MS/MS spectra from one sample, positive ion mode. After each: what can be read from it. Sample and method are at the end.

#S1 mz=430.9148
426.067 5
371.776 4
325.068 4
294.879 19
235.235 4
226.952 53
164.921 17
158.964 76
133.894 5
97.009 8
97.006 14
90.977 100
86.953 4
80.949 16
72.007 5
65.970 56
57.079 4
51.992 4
Reads as salt cluster ion (C6H6O12Na7+). Confidence 0.84. tR 97 s. CE 27.5.

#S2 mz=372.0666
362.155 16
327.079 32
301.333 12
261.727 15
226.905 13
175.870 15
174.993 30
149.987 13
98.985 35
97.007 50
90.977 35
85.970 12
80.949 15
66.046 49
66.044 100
Reads as inorganic or metal-containing ion. A better scan would help confirm this. Confidence 0.78. The spectrum may be mixed. tR 98 s. CE 27.5.

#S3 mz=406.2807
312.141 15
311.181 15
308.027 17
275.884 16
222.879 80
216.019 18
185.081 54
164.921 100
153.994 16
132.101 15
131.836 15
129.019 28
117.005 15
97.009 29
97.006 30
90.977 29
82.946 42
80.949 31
Best ion formula, uncertain: C20H40NO7+. Some main peaks are unassigned, so the spectrum may be mixed. tR 99 s. CE 27.5.

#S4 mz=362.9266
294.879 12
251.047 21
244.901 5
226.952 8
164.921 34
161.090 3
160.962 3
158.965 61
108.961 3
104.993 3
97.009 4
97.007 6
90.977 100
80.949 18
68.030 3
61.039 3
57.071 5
Reads as inorganic or metal-containing ion. Confidence 0.80. The spectrum may be mixed. tR 99 s. CE 27.5.

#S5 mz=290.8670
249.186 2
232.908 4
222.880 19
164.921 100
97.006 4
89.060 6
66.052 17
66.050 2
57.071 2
Reads as inorganic or metal-containing ion. Confidence 0.80. tR 99 s. CE 27.5.

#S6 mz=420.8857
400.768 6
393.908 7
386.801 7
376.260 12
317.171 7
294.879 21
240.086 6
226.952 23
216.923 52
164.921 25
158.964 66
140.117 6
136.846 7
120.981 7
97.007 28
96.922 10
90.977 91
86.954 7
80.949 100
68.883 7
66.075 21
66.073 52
Reads as inorganic or metal-containing ion. Confidence 0.80. tR 99 s. CE 27.5.

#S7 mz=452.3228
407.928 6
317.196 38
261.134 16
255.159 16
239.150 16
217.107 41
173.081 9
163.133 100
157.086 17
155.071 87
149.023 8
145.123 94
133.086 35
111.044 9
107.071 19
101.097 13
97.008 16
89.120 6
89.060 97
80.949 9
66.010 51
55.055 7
Tentatively Bis[2-(2-butoxyethoxy)ethyl] hexandioate, CCCCOCCOCCOC(=O)CCCCC(=O)OCCOCCOCCCC (C22H42O8, [M+NH4]+). Confidence 0.70. tR 101 s. CE 27.5.
Candidates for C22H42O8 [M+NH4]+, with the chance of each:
Bis[2-(2-butoxyethoxy)ethyl] hexandioate, CCCCOCCOCCOC(=O)CCCCC(=O)OCCOCCOCCCC (70%)
other (30%)
Peaks:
55.055: C4H7+
66.010: C4H2O+•
89.060: C4H9O2+
101.097: C6H13O+
107.071: C4H11O3+
111.044: C6H7O2+
133.086: C6H13O3+
145.123: C8H17O2+
149.023: C8H5O3+
155.071: C8H11O3+
157.086: C8H13O3+
163.133: C8H19O3+
173.081: C8H13O4+
217.107: C10H17O5+
239.150: C10H23O6+

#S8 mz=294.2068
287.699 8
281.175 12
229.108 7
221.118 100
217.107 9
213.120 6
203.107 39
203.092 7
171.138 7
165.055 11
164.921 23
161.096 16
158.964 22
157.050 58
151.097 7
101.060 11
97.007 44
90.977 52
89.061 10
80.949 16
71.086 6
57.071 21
Ion formula C17H28NO3+; adduct and structure open. Some main peaks are unassigned, so the spectrum may be mixed. The spectrum may be mixed. tR 101 s. CE 27.5.

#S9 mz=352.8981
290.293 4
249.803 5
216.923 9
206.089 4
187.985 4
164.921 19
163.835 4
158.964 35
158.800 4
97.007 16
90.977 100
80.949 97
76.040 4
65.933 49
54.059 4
Reads as inorganic or metal-containing ion. Confidence 0.80. tR 102 s. CE 27.5.

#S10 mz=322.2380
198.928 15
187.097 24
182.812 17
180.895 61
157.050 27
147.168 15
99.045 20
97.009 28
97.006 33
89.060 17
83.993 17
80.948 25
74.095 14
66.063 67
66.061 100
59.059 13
Best ion formula, uncertain: C19H32NO3+. A better scan would help confirm this. Some main peaks are unassigned, so the spectrum may be mixed. The spectrum may be mixed. tR 102 s. CE 27.5.

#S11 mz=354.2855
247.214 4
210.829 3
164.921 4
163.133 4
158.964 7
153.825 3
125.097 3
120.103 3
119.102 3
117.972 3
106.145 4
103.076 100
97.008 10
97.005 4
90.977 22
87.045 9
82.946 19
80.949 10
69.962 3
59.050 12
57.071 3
Tentatively CCCCOCCOCCOCOCCOCCOCCCC (C17H36O6, [M+NH4]+). Confidence 0.59. tR 102 s. CE 27.5.
Candidates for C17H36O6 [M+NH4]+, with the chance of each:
CCCCOCCOCCOCOCCOCCOCCCC (59%)
other (41%)
Peaks:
59.050: C3H7O+
87.045: C4H7O2+
103.076: C5H11O2+
163.133: C8H19O3+

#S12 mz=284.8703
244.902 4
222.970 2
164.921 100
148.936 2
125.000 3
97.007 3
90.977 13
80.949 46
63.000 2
Reads as inorganic or metal-containing ion. Confidence 0.80. The spectrum may be mixed. tR 103 s. CE 27.5.

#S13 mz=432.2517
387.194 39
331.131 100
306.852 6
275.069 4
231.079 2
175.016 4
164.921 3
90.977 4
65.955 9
Neutral losses: C2H7N to 387.194. Tentative formulas, best first: C21H39NO6P+, score 0.79. If C21H39NO6P+: assigned ions: 387.194 C19H32O6P+, 331.131 C15H24O6P+, 175.016 C6H8O4P+. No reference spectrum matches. tR 104 s. CE 27.5.

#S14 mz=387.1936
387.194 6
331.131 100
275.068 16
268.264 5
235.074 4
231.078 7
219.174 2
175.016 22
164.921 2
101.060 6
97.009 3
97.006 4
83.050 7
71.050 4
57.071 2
Best ion formula, uncertain: C21H27N2O5+. A better scan would help confirm this. tR 104 s. CE 27.5.

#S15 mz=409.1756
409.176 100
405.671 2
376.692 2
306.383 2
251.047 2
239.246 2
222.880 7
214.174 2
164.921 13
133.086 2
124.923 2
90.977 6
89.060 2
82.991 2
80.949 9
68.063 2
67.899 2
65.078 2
Fragments with one fitting formula: 133.086 C6H13O3+, 89.060 C4H9O2+. No formula scored well. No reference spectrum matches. tR 104 s. CE 27.5.

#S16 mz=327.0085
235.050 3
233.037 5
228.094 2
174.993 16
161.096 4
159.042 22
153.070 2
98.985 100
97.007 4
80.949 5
Best ion formula, uncertain: C9H19Cl3O4P+. The spectrum may be mixed. tR 104 s. CE 27.5.

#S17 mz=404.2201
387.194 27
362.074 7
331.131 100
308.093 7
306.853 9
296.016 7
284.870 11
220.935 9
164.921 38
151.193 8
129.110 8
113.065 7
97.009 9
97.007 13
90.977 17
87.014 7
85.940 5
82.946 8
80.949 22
Best ion formula, uncertain: C21H30N3O5+. This ion alone may not settle the call. tR 105 s. CE 27.5.

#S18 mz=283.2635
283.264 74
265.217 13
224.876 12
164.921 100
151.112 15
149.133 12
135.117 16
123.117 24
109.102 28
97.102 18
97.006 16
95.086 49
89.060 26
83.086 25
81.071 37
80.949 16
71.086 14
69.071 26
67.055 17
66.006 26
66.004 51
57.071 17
Ion C18H35O2+, likely [M+H]+ of C18H34O2; structure open. Confidence 0.89. tR 105 s. CE 27.5.
Peaks:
57.071: C4H9+
67.055: C5H7+
69.071: C5H9+
71.086: C5H11+
81.071: C6H9+
83.086: C6H11+
95.086: C7H11+
97.102: C7H13+
109.102: C8H13+
123.117: C9H15+
135.117: C10H15+
149.133: C11H17+
151.112: C10H15O+
283.264: C18H35O2+ precursor

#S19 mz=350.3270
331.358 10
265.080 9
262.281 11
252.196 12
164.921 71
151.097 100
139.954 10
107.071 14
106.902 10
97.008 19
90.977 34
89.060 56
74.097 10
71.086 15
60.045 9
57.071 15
Ion C19H44NO4+, likely [M+NH4]+ of C19H40O4; structure open. Likely class: Organooxygen compounds. Confidence 0.89. The spectrum may be mixed. tR 105 s. CE 27.5.
Candidates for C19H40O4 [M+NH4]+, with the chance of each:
2-[2-(2-tridecoxyethoxy)ethoxy]ethanol, CCCCCCCCCCCCCOCCOCCOCCO (49%)
2-[2-(2-tridecan-2-yloxyethoxy)ethoxy]ethanol, CCCCCCCCCCCC(C)OCCOCCOCCO (5%)
other (46%)
Peaks:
57.071: C4H9+
71.086: C5H11+
107.071: C4H11O3+
151.097: C6H15O4+

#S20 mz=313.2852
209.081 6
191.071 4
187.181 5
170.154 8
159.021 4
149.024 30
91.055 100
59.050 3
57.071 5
Best ion formula, uncertain: C18H37N2O2+. Confidence 0.60. The spectrum may be mixed. tR 106 s. CE 27.5.
Peaks:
57.071: C4H9+
91.055: C7H7+
170.154: C10H20NO+
187.181: C10H23N2O+

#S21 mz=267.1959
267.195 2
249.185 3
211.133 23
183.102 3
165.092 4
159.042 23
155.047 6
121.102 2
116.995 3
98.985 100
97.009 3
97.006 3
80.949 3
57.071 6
Ion C16H27O3+, likely [M+H]+ of C16H26O3; structure open. Some main peaks are unassigned, so the spectrum may be mixed. The spectrum may be mixed. tR 106 s. CE 27.5.

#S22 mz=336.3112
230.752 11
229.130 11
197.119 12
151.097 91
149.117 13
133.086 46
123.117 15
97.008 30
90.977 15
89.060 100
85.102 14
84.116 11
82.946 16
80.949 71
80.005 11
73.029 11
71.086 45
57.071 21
Likely Triethylene Glycol Monododecyl Ether, CCCCCCCCCCCCOCCOCCOCCO or a close isomer (C18H38O4, [M+NH4]+). Likely class: Organooxygen compounds. Confidence 0.73. tR 107 s. CE 27.5.
Candidates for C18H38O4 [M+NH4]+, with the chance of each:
Triethylene Glycol Monododecyl Ether, CCCCCCCCCCCCOCCOCCOCCO (73%)
2-[2-(2-dodecan-2-yloxyethoxy)ethoxy]ethanol, CCCCCCCCCCC(C)OCCOCCOCCO (5%)
2-[2-(2-dodecan-3-yloxyethoxy)ethoxy]ethanol, CCCCCCCCCC(CC)OCCOCCOCCO (4%)
other (18%)
Peaks:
57.071: C4H9+
71.086: C5H11+
73.029: C3H5O2+
85.102: C6H13+
123.117: C9H15+
149.117: C7H17O3+
151.097: C6H15O4+

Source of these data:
Organism: Homo sapiens
Instrument: Thermo Q Exactive Orbitrap
Study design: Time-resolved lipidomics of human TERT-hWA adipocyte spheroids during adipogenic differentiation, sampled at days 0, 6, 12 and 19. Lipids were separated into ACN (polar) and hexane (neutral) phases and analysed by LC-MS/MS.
Extract: ACN phase
Material: Adipocyte spheroids
Treatment: adipogenic differentiation cocktail
Time: day 6
Method: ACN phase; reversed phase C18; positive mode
Strain: TERT-hWA
Project: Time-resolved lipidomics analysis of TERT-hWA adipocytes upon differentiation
